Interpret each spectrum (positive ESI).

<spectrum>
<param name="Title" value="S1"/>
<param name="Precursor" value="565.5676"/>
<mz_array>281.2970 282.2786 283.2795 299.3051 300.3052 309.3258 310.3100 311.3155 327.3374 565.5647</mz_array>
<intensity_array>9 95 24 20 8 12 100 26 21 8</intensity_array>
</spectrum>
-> Tentatively N-[2-(hexadecanoylamino)ethyl]octadecanamide, CCCCCCCCCCCCCCCCCC(=O)NCCNC(=O)CCCCCCCCCCCCCCC or a related isomer (C36H72N2O2, [M+H]+). Likely class: Fatty Acyls. RT = 546 s.
Chance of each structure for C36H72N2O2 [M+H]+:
- N-[2-(hexadecanoylamino)ethyl]octadecanamide, CCCCCCCCCCCCCCCCCC(=O)NCCNC(=O)CCCCCCCCCCCCCCC (52%)
- other (48%)
Peaks:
- 565.5647 = C36H73N2O2+ precursor
- 327.3374 = C20H43N2O+
- 310.3100 = C20H40NO+
- 309.3258 = C20H41N2+
- 299.3051 = C18H39N2O+
- 282.2786 = C18H36NO+
- 281.2970 = C18H37N2+

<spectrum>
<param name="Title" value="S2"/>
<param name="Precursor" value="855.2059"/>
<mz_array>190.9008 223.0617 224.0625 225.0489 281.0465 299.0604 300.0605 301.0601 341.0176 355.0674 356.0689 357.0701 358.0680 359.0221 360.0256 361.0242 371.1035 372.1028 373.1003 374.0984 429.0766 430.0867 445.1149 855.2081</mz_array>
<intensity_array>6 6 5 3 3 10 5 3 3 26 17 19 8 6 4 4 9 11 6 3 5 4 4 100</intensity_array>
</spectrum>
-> Likely siloxane background ion. RT = 656 s

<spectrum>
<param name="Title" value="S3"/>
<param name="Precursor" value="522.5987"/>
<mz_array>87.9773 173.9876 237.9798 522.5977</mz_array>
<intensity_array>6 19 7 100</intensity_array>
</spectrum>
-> The ion is C36H76N+. This scan alone may not settle the call. RT = 736 s

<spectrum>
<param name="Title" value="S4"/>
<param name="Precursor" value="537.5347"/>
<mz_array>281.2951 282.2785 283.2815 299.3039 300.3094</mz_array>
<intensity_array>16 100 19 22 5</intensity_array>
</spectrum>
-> Tentatively N-[2-(hexadecanoylamino)ethyl]hexadecanamide, CCCCCCCCCCCCCCCC(=O)NCCNC(=O)CCCCCCCCCCCCCCC or a related isomer (C34H68N2O2, [M+H]+). Likely class: Fatty Acyls. RT = 720 s.
Chance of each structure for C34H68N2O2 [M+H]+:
- N-[2-(hexadecanoylamino)ethyl]hexadecanamide, CCCCCCCCCCCCCCCC(=O)NCCNC(=O)CCCCCCCCCCCCCCC (68%)
- other (32%)
Peaks:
- 282.2785 = C18H36NO+
- 281.2951 = C18H37N2+

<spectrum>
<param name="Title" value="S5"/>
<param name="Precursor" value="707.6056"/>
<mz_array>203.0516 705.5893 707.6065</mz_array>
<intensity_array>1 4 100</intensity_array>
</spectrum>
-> Ion formula probably C44H84ClN2S+. This scan alone may not settle the call. RT = 665 s

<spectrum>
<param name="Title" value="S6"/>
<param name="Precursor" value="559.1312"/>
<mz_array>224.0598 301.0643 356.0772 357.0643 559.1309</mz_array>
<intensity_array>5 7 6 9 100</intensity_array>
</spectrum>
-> Likely siloxane background ion. This scan alone may not settle the call. RT = 537 s

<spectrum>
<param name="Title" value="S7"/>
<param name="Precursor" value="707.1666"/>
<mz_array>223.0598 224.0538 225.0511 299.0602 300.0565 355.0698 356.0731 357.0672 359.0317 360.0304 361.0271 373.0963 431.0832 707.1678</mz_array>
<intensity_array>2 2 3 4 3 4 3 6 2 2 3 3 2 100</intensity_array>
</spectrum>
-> Likely siloxane background ion. RT = 601 s

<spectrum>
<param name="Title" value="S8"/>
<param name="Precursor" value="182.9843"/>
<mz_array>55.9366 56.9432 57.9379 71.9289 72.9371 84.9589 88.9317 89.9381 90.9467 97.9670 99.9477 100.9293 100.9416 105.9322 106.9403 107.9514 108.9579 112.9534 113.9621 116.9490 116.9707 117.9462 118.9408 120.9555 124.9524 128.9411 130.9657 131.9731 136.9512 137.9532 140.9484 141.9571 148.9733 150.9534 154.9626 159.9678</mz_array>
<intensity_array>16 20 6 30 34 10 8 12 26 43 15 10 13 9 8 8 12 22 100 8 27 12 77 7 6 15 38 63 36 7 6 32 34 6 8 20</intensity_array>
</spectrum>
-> Likely inorganic or metal-containing ion. RT = 806 s

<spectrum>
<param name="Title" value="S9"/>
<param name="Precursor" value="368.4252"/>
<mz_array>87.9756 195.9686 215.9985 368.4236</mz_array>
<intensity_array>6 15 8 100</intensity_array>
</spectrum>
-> Ion formula probably C25H54N+. RT = 772 s

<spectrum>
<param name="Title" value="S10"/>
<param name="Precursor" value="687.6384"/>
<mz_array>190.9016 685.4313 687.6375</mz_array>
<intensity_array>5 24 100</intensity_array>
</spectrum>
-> The ion is C42H84N2NaO3+. Another ion of the same compound would help confirm this. RT = 681 s

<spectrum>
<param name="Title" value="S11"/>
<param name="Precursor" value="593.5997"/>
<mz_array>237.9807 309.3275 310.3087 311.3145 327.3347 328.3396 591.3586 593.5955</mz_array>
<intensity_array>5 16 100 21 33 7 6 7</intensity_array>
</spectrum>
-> Ion formula probably C38H77N2O2+. The call may need more than this one scan. RT = 718 s.
Chance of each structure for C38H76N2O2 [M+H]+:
- CCCCCCCCCCCCCCCCCC(=O)NCCNC(=O)CCCCCCCCCCCCCCCCC (39%)
- other (61%)
Peaks:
- 593.5955 = C38H77N2O2+ precursor
- 310.3087 = C20H40NO+
- 309.3275 = C20H41N2+

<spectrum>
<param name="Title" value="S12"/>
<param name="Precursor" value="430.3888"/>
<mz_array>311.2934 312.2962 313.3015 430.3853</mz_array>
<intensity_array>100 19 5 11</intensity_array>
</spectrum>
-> Tentatively bis(2-hydroxyethyl)-methyl-(2-octadecanoyloxyethyl)azanium, CCCCCCCCCCCCCCCCCC(=O)OCC[N+](C)(CCO)CCO or a related isomer (C25H52NO4, [M]+). RT = 482 s.
Chance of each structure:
- bis(2-hydroxyethyl)-methyl-(2-octadecanoyloxyethyl)azanium, CCCCCCCCCCCCCCCCCC(=O)OCC[N+](C)(CCO)CCO as [M]+ (62%)
- 2-(2-prop-2-enoxyethoxy)ethyl octadecanoate, C=CCOCCOCCOC(=O)CCCCCCCCCCCCCCCCC as [M+NH4]+ (4%)
- 2-[2-[2-(methylamino)ethoxy]ethoxy]ethyl octadecanoate, CCCCCCCCCCCCCCCCCC(=O)OCCOCCOCCNC as [M+H]+ (3%)
- other (31%)
Peaks:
- 430.3853 = C25H52NO4+ precursor
- 311.2934 = C20H39O2+

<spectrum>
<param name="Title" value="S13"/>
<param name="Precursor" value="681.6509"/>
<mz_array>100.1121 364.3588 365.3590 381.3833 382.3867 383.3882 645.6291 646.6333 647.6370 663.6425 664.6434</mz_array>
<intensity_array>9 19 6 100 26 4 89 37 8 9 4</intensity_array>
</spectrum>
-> Tentatively CCCCCCC(O)CCCCCCCCCCC(=O)NCCCCCCNC(=O)CCCCCCCCCCC(O)CCCCCC or a related isomer (C42H84N2O4, [M+H]+). Likely class: Fatty Acyls. RT = 578 s.
Chance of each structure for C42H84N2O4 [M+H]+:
- CCCCCCC(O)CCCCCCCCCCC(=O)NCCCCCCNC(=O)CCCCCCCCCCC(O)CCCCCC (51%)
- CCCCCCCCC(O)CCCCCCCCC(=O)NCCCCCCNC(=O)CCCCCCCCC(O)CCCCCCCC (4%)
- other (45%)
Peaks:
- 663.6425 = C42H83N2O3+ (loss of H2O)
- 645.6291 = C42H81N2O2+ (loss of 2 H2O)
- 381.3833 = C24H49N2O+
- 364.3588 = C24H46NO+
- 100.1121 = C6H14N+

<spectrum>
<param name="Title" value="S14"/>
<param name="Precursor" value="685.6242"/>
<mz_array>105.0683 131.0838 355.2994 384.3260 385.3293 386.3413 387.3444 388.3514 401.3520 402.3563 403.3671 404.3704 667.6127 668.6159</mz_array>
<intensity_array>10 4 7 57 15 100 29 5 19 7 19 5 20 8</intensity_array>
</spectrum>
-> Ion formula probably C44H81N2O3+. RT = 665 s.
Chance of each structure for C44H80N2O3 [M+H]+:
- CCCCCCCCCCCCCCCCCC(=O)NCc1cccc(CNC(=O)CCCCCCCCCCC(O)CCCCCC)c1 (26%)
- other (74%)
Peaks:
- 667.6127 = C44H79N2O2+ (loss of H2O)
- 403.3671 = C26H47N2O+
- 401.3520 = C26H45N2O+
- 386.3413 = C26H44NO+
- 384.3260 = C26H42NO+
- 355.2994 = C25H39O+

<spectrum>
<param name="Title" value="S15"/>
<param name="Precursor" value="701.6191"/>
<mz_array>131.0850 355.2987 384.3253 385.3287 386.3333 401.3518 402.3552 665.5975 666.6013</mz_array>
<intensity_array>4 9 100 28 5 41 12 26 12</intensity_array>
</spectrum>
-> Ion formula probably C44H81N2O4+. Likely class: Fatty Acyls. RT = 575 s.
Chance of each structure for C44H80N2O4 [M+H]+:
- CCCCCCC(O)CCCCCCCCCCC(=O)NCc1cccc(CNC(=O)CCCCCCCCCCC(O)CCCCCC)c1 (28%)
- CCCCCCC(O)CCCCCCCCCCC(=O)NCc1ccc(CNC(=O)CCCCCCCCCCC(O)CCCCCC)cc1 (17%)
- CCCCCCCC(O)CCCCCCCCCC(=O)NCc1cccc(CNC(=O)CCCCCCCCCC(O)CCCCCCC)c1 (3%)
- other (52%)
Peaks:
- 665.5975 = C44H77N2O2+ (loss of 2 H2O)
- 401.3518 = C26H45N2O+
- 384.3253 = C26H42NO+
- 131.0850 = C10H11+

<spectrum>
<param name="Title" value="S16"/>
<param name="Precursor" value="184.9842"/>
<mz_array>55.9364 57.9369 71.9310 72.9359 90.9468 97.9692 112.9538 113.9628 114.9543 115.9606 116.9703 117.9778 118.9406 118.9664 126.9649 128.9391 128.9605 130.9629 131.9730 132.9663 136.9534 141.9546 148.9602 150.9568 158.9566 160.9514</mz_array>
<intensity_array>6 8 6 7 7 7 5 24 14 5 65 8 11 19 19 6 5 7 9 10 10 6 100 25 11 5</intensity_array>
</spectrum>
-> Likely inorganic or metal-containing ion. RT = 795 s

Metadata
MS platform: maXis
Study design: Beverage samples (teas, coffees, juices, sodas, milks, beers, wines, fermented drinks) were profiled by untargeted LC-MS/MS after ethanol extraction. The study catalogues food metabolomes for a food ontology; there is no treatment design.
Sample: run type: blank; method: C18 UHPLC, positive mode, maXis Impact
Project: GFOP - Food - Beverage - plate28 beverage
Repository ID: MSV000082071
